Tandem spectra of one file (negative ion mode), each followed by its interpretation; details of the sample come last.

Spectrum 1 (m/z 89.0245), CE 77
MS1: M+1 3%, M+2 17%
89.0245 (100)[C3H5O3- (precursor)] 59.0141 (8)[C2H3O2- (loss of CH2O)] 45.5896 (7) 43.0190 (41)[C2H3O- (loss of CH2O2)]
What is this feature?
Ion formula C3H5O3-; adduct and structure open. Eluted at 1054 s.

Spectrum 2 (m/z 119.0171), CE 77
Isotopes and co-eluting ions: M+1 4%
119.0171 (100)[C4H7O2S- (precursor)] 101.0068 (10)[C4H5OS- (loss of H2O)] 94.9809 (6) 80.0425 (4) 76.9701 (63)[CHO2S- (loss of C3H6)] 60.9752 (11)[CHOS- (loss of C3H6O)] 59.9675 (11)
Annotation?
Tentative composition C4H7O2S-. Eluted at 1054 s.

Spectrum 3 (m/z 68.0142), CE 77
68.0144 (100)[C3H2NO- (precursor)] 50.0037 (61)[C3N- (loss of H2O)] 46.9435 (7) 44.9893 (8)
What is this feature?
Likely formula C3H3NO ([M-H]-, ion C3H2NO-). Eluted at 1054 s.

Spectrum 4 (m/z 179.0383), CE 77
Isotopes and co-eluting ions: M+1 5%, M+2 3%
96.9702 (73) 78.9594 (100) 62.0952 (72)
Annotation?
Likely inorganic or metal-containing ion. Eluted at 1055 s.

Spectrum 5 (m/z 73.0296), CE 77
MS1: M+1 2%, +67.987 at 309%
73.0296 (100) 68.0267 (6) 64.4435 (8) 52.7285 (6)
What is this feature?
Ion formula C3H5O2-; adduct and structure open. This scan alone may not settle the call. Eluted at 1057 s.

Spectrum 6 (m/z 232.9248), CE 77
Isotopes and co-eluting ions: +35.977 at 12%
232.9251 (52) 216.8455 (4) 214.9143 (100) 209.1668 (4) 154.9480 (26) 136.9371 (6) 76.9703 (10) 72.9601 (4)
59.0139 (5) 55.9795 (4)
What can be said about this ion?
Likely inorganic or metal-containing ion. Eluted at 1057 s.

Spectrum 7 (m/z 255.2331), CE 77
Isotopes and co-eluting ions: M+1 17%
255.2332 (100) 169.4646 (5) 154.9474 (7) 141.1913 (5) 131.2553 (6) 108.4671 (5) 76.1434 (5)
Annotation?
Ion formula C16H31O2-; adduct and structure open. This scan alone may not settle the call. Eluted at 1057 s.

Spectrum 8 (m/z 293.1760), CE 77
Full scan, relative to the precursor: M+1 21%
274.8806 (63) 236.1061 (64)[C13H16O4-•] 221.1548 (100)[C14H21O2- (loss of C3H4O2)] 220.1466 (47)[C14H20O2-•] 214.9156 (11) 208.7694 (9) 174.7938 (10) 125.9052 (9)
112.9598 (9) 102.0781 (10) 101.9099 (8) 71.0143 (11)[C3H3O2-]
Annotation?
Ion formula C17H25O4-; adduct and structure open. This scan alone may not settle the call. Eluted at 1057 s.

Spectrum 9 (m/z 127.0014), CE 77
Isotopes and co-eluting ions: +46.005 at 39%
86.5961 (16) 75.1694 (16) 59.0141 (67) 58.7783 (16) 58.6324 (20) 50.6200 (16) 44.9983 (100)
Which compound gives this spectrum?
Reads as salt cluster ion (C3H4O4Na-). Eluted at 1058 s.

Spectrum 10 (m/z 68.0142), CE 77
68.0142 (100)[C3H2NO- (precursor)] 56.7650 (9) 50.0037 (71)[C3N- (loss of H2O)] 46.2226 (10) 45.6833 (12)
Identity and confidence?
Likely formula C3H3NO ([M-H]-, ion C3H2NO-). This scan alone may not settle the call. Eluted at 1058 s.

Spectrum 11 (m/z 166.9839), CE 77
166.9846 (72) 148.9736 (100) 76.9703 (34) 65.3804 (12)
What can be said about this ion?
Likely inorganic or metal-containing ion. Eluted at 1058 s.

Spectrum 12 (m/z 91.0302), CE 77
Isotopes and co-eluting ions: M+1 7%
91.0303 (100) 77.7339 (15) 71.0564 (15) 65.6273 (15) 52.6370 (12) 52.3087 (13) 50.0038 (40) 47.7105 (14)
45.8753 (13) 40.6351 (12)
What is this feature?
Likely formula C5H4N2 ([M-H]-, ion C5H3N2-). Eluted at 1058 s.

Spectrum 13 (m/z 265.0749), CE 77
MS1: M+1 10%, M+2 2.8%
225.6442 (34) 126.7692 (37) 96.9602 (64)[HO4S-] 59.0139 (100)[C2H3O2-] 52.8066 (34)
Which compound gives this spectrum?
Likely formula C10H18O6S ([M-H]-, ion C10H17O6S-). This scan alone may not settle the call. Eluted at 1059 s.

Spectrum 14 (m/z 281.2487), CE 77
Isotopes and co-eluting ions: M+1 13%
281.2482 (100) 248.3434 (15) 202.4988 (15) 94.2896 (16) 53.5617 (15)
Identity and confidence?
Ion formula C18H33O2-; adduct and structure open. This scan alone may not settle the call. Eluted at 1059 s.

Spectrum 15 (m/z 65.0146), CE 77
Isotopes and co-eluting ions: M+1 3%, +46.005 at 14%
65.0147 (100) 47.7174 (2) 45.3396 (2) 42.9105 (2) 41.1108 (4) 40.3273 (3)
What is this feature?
Tentative composition C3HN2-. This scan alone may not settle the call. Eluted at 1060 s.

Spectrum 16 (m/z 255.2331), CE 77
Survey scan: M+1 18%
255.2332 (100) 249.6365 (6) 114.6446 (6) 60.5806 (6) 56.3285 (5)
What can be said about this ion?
Ion formula C16H31O2-; adduct and structure open. This scan alone may not settle the call. Eluted at 1060 s.

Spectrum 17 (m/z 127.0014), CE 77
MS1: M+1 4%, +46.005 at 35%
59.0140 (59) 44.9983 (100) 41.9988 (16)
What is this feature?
Reads as salt cluster ion (C3H4O4Na-). Eluted at 1061 s.

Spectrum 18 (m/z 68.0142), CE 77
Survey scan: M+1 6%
68.0142 (100)[C3H2NO- (precursor)] 52.4059 (7) 50.0036 (60)[C3N- (loss of H2O)] 47.9444 (7) 43.8825 (7)
Annotation?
Likely formula C3H3NO ([M-H]-, ion C3H2NO-). Eluted at 1062 s.

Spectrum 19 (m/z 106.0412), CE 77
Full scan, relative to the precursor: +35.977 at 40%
106.0412 (100)[C5H4N3- (precursor)] 80.1982 (6) 77.8157 (6) 65.0145 (15)[C3HN2- (loss of C2H3N)] 61.5747 (7) 41.0145 (67)
What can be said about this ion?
Likely formula C5H5N3 ([M-H]-, ion C5H4N3-). Eluted at 1062 s.
Structure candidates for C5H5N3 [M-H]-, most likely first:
- 5-ethynyl-1H-imidazol-2-amine, C#Cc1cnc(N)[nH]1: 0.10
- CC(CC#N)=NC#N (in silico): 0.04
- other: 0.86

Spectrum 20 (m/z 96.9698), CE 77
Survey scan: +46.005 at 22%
96.9698 (34)[CH2ClO3- (precursor)] 78.9593 (100)[CClO2- (loss of H2O)] 77.7570 (11) 45.8686 (9) 45.3231 (10)
Best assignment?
Tentative composition CH2ClO3-. This scan alone may not settle the call. Eluted at 1062 s.
Structure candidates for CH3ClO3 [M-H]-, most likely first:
- chloromethanetriol, OC(O)(O)Cl: 0.30
- other: 0.70

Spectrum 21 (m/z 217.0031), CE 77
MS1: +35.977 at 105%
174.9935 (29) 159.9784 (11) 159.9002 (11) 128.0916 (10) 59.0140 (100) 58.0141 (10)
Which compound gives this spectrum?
Precursor loses C2H2O to 174.9935. Tentative formulas, best first: C4H11O6P2- (score 0.13, explains 54%). Eluted at 1063 s.

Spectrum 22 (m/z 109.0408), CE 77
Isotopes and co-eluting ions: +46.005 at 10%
109.0413 (92)[C5H5N2O- (precursor)] 84.7516 (24) 74.2491 (23) 68.0149 (23)[C3H2NO- (loss of C2H3N)] 67.0303 (100)[C3H3N2- (loss of C2H2O)] 58.6964 (22)
Best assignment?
Likely formula C5H6N2O ([M-H]-, ion C5H5N2O-). Eluted at 1063 s.

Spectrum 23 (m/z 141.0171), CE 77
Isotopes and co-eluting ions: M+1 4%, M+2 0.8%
59.0139 (100)[C2H3O2- (loss of C2H3NaO2)]
Best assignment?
Tentative composition C4H6NaO4-. This ion alone may not settle the call. Eluted at 1064 s.

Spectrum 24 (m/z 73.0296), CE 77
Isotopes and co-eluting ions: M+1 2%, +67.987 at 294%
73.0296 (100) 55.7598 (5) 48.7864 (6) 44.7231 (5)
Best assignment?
Ion formula C3H5O2-; adduct and structure open. This scan alone may not settle the call. Eluted at 1064 s.

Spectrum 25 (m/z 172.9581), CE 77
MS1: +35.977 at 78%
172.9576 (6)[C2H5O5S2- (precursor)] 154.9715 (2) 154.9476 (100)[C2H3O4S2- (loss of H2O)] 136.9374 (4)[C2HO3S2- (loss of 2 H2O)] 76.9701 (25)[CHO2S- (loss of CH4O3S)] 59.9673 (3)
Annotation?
Tentative composition C2H5O5S2-. This ion alone may not settle the call. Eluted at 1064 s.

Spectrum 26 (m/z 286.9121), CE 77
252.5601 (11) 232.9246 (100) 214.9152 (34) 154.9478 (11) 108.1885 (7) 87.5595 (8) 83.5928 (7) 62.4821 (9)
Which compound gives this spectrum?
Likely inorganic or metal-containing ion. This scan alone may not settle the call. Eluted at 1065 s.

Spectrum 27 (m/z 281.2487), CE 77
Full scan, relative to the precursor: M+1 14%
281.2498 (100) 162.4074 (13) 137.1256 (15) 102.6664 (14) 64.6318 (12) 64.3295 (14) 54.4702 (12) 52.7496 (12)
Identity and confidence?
Ion formula C18H33O2-; adduct and structure open. This scan alone may not settle the call. Eluted at 1065 s.

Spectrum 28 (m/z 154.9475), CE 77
154.9476 (100)[C2H3O4S2- (precursor)] 136.9380 (8)[C2HO3S2- (loss of H2O)] 86.0991 (6) 76.9703 (25)[CHO2S- (loss of CH2O2S)] 55.0594 (5)
Which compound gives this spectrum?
Tentative composition C2H3O4S2-. This scan alone may not settle the call. The spectrum may be mixed. Eluted at 1065 s.

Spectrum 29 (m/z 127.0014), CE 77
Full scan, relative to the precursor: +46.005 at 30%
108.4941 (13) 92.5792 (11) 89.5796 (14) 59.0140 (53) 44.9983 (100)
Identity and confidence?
Reads as salt cluster ion (C3H4O4Na-). Eluted at 1065 s.

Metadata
Species: Escherichia coli
Mass spectrometer: Thermo Orbitrap Exploris 240
Preparation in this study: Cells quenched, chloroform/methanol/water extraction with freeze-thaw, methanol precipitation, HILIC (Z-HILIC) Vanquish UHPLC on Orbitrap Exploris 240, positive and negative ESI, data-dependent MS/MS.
Sample: time: 2 h; treatment: untreated growth control; material: bacterial cell pellet; strain: clinical isolate; sample source: E coli bacteria medium supernatant
Title: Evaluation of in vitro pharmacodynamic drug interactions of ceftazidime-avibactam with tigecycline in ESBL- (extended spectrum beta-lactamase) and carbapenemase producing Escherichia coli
